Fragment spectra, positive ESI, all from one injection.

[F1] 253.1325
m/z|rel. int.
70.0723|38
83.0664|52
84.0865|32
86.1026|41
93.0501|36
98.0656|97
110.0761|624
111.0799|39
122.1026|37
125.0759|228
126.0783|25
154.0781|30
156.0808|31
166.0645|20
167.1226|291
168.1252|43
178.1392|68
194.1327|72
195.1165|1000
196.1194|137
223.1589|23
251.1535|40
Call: Tentative composition C11H17N4O3+. This spectrum alone may not be enough to confirm it. Much of the strong signal is not assigned to this ion. It comes off at 1.0 min.

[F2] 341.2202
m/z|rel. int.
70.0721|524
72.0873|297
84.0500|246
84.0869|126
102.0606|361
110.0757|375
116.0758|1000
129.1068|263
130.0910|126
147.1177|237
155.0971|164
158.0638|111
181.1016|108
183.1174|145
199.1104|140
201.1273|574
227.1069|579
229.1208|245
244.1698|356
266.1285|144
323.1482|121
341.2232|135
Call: Tentative composition C16H29N4O4+. Much of the strong signal is not assigned to this ion. It comes off at 1.0 min.

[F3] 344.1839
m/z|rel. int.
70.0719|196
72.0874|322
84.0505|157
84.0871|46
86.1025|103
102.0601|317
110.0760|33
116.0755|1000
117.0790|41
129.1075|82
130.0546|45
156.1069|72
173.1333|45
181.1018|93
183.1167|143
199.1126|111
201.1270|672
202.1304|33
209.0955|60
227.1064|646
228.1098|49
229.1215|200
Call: Tentative composition C15H26N3O6+. Much of the strong signal is not assigned to this ion. It comes off at 1.0 min.

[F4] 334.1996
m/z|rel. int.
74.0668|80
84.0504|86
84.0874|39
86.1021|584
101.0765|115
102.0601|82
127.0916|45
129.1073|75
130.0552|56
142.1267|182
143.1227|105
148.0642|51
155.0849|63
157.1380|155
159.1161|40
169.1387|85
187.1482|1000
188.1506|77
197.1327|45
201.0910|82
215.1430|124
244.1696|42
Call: Ion C14H28N3O6+, likely [M+H]+ of C14H27N3O6; structure open. Much of the strong signal is not assigned to this ion. It comes off at 1.0 min.

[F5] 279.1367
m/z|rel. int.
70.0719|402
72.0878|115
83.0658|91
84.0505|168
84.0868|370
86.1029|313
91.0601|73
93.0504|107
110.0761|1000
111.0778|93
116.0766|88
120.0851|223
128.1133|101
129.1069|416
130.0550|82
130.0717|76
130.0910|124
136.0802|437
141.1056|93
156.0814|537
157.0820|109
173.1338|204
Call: Tentative composition C14H19N2O4+. This scan alone may not settle the call. Much of the strong signal is not assigned to this ion. It comes off at 1.0 min.

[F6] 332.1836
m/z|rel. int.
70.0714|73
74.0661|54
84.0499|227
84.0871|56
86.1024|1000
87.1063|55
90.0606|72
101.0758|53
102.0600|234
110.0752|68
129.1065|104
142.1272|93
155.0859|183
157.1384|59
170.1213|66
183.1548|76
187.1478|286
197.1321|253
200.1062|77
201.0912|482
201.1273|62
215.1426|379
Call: Tentative composition C14H26N3O6+. This spectrum alone may not be enough to confirm it. Much of the strong signal is not assigned to this ion. It comes off at 1.0 min.

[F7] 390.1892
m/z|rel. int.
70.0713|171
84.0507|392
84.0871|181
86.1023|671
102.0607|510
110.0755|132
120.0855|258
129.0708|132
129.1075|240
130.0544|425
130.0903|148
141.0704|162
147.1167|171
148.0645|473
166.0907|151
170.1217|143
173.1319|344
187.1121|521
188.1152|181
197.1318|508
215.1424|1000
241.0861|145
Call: No annotation. It comes off at 1.0 min.

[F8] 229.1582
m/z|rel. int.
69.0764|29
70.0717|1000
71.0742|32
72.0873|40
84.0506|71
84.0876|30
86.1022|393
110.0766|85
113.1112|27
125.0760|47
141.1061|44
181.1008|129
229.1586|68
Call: Composition C16H21O+; not identified further. May be an in-source fragment. Much of the strong signal is not assigned to this ion. It comes off at 1.1 min.

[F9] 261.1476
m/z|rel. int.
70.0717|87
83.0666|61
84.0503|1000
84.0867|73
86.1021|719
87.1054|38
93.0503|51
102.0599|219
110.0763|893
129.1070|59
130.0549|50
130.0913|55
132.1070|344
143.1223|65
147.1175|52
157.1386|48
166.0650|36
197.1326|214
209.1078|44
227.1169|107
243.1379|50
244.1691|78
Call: Tentative composition C11H21N2O5+. This spectrum alone may not be enough to confirm it. Much of the strong signal is not assigned to this ion. It comes off at 1.1 min.

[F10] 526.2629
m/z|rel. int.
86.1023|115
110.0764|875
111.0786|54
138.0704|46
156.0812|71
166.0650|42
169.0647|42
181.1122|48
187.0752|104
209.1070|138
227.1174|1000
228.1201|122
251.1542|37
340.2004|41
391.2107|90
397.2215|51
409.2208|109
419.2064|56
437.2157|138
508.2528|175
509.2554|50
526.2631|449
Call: [M+H]+ of C22H35N7O8; a weak lead is CC(C)CC(NC(=O)CNC(=O)C(N)CCC(=O)O)C(=O)NC(Cc1cnc[nH]1)C(=O)NC(C)C(=O)O or something close to it. This scan alone may not settle the call. (p = 0.51). It comes off at 1.1 min.
Chance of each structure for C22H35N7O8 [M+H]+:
- CC(C)CC(NC(=O)CNC(=O)C(N)CCC(=O)O)C(=O)NC(Cc1cnc[nH]1)C(=O)NC(C)C(=O)O (0.22)
- CCC(C)C(NC(=O)CNC(=O)C(N)CCC(=O)O)C(=O)NC(Cc1cnc[nH]1)C(=O)NC(C)C(=O)O (in silico) (0.03)
- not listed (0.75)
Peak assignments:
- 526.2631 C22H36N7O8+ (precursor)
- 508.2528 C22H34N7O7+ (H2O lost)
- 437.2157 C19H29N6O6+ (C3H7NO2 lost)
- 419.2064 C19H27N6O5+
- 409.2208 C18H29N6O5+
- 227.1174 C14H15N2O+
- 209.1070 C14H13N2+
- 187.0752 C12H11O2+
- 169.0647 C12H9O+
- 166.0650 C12H8N+
- 156.0812 C11H10N+

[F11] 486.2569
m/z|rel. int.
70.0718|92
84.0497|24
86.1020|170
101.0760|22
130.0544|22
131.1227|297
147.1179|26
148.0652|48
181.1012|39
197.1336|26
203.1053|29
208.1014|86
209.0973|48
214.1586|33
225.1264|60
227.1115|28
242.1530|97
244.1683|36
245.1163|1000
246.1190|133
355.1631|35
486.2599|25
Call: Tentative composition C21H36N5O8+. (p = 0.54). It comes off at 1.2 min.
Peak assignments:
- 486.2599 C21H36N5O8+ (precursor)
- 245.1163 C15H17O3+
- 242.1530 C16H20NO+
- 225.1264 C16H17O+
- 209.0973 C15H13O+

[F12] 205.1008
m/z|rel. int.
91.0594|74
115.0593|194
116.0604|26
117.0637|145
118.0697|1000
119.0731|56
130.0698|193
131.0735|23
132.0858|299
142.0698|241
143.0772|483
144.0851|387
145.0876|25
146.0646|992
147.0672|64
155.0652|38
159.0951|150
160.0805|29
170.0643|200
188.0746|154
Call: Mass differences fit NH3 to 188.0746, H2O + NH3 to 170.0643, CH2O2 to 159.0951, C2H5NO2 to 130.0698. Tentative formulas, best first: C8H17N2O2S+ 0.90. Top candidate: [M+H]+ of C8H16N2O2S. Assuming C8H17N2O2S+: fragment formulas: 188.0746 C8H14NO2S+, 170.0643 C8H12NOS+, 159.0951 C7H15N2S+, 146.0646 C6H12NOS+, 144.0851 C7H14NS+, 142.0698 C7H12NS+, 132.0858 C6H14NS+, 130.0698 C6H12NS+, 118.0697 C5H12NS+, 115.0593 C6H11S+, 91.0594 C4H11S+. It comes off at 1.2 min.

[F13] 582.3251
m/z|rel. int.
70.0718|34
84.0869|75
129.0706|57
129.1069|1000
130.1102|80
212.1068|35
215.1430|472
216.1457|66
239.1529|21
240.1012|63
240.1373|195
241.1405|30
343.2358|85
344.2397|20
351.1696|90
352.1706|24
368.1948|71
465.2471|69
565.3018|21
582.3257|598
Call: Ion C26H44N7O8+, likely [M+H]+ of C26H43N7O8; structure open. It comes off at 1.2 min.

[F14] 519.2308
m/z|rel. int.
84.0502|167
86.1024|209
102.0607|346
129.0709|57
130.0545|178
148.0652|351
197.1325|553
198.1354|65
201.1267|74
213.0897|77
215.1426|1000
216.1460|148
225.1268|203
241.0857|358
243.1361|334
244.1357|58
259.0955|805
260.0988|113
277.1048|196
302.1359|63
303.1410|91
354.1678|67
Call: Ion C21H35N4O11+, likely [M+H]+ of C21H34N4O11; structure open. Class: Polypeptides. This scan alone may not settle the call. (p = 0.89). It comes off at 1.2 min.
Peak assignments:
- 354.1678 C16H24N3O6+
- 302.1359 C12H20N3O6+
- 244.1357 C15H18NO2+
- 241.0857 C15H13O3+
- 225.1268 C16H17O+
- 215.1426 C15H19O+
- 201.1267 C14H17O+
- 197.1325 C15H17+
- 129.0709 C10H9+

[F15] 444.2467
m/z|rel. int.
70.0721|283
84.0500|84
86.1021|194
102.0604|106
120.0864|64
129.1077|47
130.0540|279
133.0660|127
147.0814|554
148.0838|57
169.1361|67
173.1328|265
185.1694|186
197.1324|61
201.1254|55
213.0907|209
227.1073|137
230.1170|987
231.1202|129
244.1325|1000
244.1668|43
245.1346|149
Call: Ion C19H34N5O7+, likely [M+H]+ of C19H33N5O7; structure open. This scan alone may not settle the call. (p = 0.85). It comes off at 1.3 min.
Peak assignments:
- 244.1668 C11H22N3O3+
- 244.1325 C15H18NO2+
- 230.1170 C14H16NO2+
- 227.1073 C15H15O2+
- 213.0907 C14H13O2+
- 201.1254 C9H17N2O3+
- 197.1324 C15H17+
- 173.1328 C13H17+
- 147.0814 C10H11O+
- 133.0660 C9H9O+

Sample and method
Species: Staphylococcus aureus
Acquired on: maXis
Preparation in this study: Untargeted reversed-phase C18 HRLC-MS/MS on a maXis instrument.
Medium: RPMI
Method: RP-C18 untargeted LC-MS/MS, maXis
Project: UCSD U01 iARM Set01 COM01 RPMI Metabolomics Untargeted RP-C18
